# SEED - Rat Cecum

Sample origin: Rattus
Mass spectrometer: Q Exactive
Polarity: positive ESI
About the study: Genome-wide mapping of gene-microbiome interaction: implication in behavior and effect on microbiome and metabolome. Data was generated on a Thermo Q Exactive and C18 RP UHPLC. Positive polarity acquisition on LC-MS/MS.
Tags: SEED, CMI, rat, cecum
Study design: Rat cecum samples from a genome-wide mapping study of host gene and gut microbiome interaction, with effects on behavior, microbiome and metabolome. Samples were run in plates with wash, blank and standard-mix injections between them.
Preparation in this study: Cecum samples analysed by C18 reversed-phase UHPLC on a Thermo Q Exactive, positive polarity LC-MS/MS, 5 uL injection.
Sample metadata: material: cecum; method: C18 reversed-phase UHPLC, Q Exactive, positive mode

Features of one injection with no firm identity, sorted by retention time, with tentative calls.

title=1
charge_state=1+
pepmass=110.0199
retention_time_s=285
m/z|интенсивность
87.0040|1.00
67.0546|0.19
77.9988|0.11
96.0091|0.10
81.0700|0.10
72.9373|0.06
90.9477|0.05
Reads as magnesium adduct ion (MgC2H4N3O+). This scan alone may not settle the call.

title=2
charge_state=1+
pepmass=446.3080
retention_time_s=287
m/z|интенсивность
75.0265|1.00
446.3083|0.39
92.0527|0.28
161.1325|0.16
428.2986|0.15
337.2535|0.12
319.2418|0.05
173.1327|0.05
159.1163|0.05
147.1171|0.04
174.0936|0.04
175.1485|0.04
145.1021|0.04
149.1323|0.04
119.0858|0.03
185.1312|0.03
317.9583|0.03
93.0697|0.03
Ion formula probably C27H44NO2S+.
Annotated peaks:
- m/z 75.0265 C3H7S+
- m/z 92.0527 C3H10NS+
- m/z 147.1171 C11H15+
- m/z 159.1163 C12H15+
- m/z 161.1325 C12H17+
- m/z 173.1327 C13H17+
- m/z 319.2418 C24H31+
- m/z 337.2535 C24H33O+
- m/z 428.2986 C27H42NOS+ (loss of H2O)
- m/z 446.3083 C27H44NO2S+ precursor
Structure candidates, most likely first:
- CSCCNC(=O)CCC(C)C1CCC2C3C(O)C(O)C4CC(O)CCC4(C)C3CCC12C as [M+H-2H2O]+ (0.17)
- CSCCNC(=O)CCC(C)C1CCC2C3C(O)CC4CC(=O)CCC4(C)C3CCC12C as [M+H-H2O]+ (in silico) (0.06)
- none of these (0.77)

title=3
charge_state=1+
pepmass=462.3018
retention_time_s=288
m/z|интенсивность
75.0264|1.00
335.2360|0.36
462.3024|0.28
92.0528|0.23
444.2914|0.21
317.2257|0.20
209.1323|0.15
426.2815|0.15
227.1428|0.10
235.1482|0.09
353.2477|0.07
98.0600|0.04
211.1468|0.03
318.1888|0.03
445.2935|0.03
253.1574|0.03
[M+H-H2O]+ of C27H45NO4S; best candidate, uncertain: CSCCNC(=O)CCC(C)C1CCC2C3C(=O)CC4CC(O)CCC4(C)C3CC(O)C12C.
Annotated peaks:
- m/z 75.0264 C3H7S+
- m/z 92.0528 C3H10NS+
- m/z 209.1323 C16H17+
- m/z 227.1428 C16H19O+
- m/z 235.1482 C18H19+
- m/z 317.2257 C24H29+
- m/z 335.2360 C24H31O+
- m/z 353.2477 C24H33O2+
- m/z 426.2815 C27H40NOS+ (loss of 2 H2O)
- m/z 444.2914 C27H42NO2S+ (loss of H2O)
- m/z 462.3024 C27H44NO3S+ precursor
Structure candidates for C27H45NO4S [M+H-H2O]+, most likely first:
- CSCCNC(=O)CCC(C)C1CCC2C3C(=O)CC4CC(O)CCC4(C)C3CC(O)C12C (0.58)
- none of these (0.42)

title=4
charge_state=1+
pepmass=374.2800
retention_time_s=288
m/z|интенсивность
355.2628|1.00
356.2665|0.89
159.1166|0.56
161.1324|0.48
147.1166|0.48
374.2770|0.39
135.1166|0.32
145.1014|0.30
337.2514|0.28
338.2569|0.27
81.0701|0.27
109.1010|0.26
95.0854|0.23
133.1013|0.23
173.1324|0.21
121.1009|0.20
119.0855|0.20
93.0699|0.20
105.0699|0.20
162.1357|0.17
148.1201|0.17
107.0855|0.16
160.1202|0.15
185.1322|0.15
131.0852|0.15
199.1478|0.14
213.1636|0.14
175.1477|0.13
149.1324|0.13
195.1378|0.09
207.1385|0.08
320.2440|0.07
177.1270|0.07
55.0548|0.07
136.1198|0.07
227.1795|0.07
By mass alone: 173.1324 C13H17+, 161.1324 C12H17+, 159.1166 C12H15+, 149.1324 C11H17+, 147.1166 C11H15+, 145.1014 C11H13+, 135.1166 C10H15+, 133.1013 C10H13+, 131.0852 C10H11+, 121.1009 C9H13+, 119.0855 C9H11+, 109.1010 C8H13+, 107.0855 C8H11+, 105.0699 C8H9+, 95.0854 C7H11+, 93.0699 C7H9+, 81.0701 C6H9+, 55.0548 C4H7+. Formula: undetermined. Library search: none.

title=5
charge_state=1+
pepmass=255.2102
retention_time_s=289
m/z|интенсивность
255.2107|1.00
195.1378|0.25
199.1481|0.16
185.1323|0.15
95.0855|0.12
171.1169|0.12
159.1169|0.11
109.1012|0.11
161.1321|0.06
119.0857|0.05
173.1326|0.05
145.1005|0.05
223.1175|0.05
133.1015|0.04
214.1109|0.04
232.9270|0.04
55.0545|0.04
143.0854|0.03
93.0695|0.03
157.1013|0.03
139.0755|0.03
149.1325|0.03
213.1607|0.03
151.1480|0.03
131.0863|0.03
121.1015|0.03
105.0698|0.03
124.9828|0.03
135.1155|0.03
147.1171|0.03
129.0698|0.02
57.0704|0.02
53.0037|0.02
The ion is C19H27+.
Annotated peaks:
- m/z 55.0545 C4H7+
- m/z 57.0704 C4H9+
- m/z 93.0695 C7H9+
- m/z 95.0855 C7H11+
- m/z 105.0698 C8H9+
- m/z 109.1012 C8H13+
- m/z 119.0857 C9H11+
- m/z 121.1015 C9H13+
- m/z 129.0698 C10H9+
- m/z 131.0863 C10H11+
- m/z 133.1015 C10H13+
- m/z 143.0854 C11H11+
- m/z 145.1005 C11H13+
- m/z 147.1171 C11H15+
- m/z 149.1325 C11H17+
- m/z 151.1480 C11H19+
- m/z 157.1013 C12H13+ (loss of C7H14)
- m/z 159.1169 C12H15+ (loss of C7H12)
- m/z 161.1321 C12H17+ (loss of C7H10)
- m/z 171.1169 C13H15+ (loss of C6H12)
- m/z 173.1326 C13H17+ (loss of C6H10)
- m/z 185.1323 C14H17+ (loss of C5H10)
- m/z 199.1481 C15H19+ (loss of C4H8)
- m/z 255.2107 C19H27+ precursor

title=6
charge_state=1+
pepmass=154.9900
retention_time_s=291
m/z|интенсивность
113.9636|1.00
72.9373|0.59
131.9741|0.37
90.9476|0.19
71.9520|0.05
Likely inorganic or metal-containing ion.

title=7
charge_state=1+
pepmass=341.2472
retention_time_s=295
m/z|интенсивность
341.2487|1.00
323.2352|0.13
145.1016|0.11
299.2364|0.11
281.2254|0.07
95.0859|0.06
[M+H]+ of C23H32O2; a weak lead is Medrogestone, CC(=O)C1(C)CCC2C3C=C(C)C4=CC(=O)CCC4(C)C3CCC21C or something close to it.
Annotated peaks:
- m/z 95.0859 C7H11+
- m/z 145.1016 C11H13+
- m/z 281.2254 C21H29+ (loss of C2H4O2)
- m/z 299.2364 C21H31O+ (loss of C2H2O)
- m/z 323.2352 C23H31O+ (loss of H2O)
- m/z 341.2487 C23H33O2+ precursor
Structure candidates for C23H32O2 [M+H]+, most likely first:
- Medrogestone, CC(=O)C1(C)CCC2C3C=C(C)C4=CC(=O)CCC4(C)C3CCC21C (0.41)
- C#CC1(O)C(C)CC2C3C(C)CC4=C(CCC(=O)C4)C3C(C)CC21C (0.09)
- CCC1CCC2C3CC=C4C=C(OC5CO5)CCC4(C)C3=CCC12C (0.05)
- none of these (0.45)

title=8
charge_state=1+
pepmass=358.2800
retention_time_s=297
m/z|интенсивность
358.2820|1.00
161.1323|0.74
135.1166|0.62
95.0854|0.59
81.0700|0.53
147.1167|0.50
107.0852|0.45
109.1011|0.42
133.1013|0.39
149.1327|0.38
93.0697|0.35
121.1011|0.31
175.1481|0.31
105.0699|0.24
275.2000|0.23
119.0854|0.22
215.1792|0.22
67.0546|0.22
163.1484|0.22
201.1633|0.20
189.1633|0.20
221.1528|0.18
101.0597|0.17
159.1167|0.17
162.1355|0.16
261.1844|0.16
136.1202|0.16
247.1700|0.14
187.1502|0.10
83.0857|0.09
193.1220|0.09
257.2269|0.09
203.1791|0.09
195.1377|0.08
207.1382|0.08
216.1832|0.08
By mass alone: 149.1327 C11H17+, 147.1167 C11H15+, 135.1166 C10H15+, 133.1013 C10H13+, 121.1011 C9H13+, 119.0854 C9H11+, 109.1011 C8H13+, 107.0852 C8H11+, 105.0699 C8H9+, 101.0597 C5H9O2+, 95.0854 C7H11+, 93.0697 C7H9+, 83.0857 C6H11+, 81.0700 C6H9+, 67.0546 C5H7+. Formula: undetermined. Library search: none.
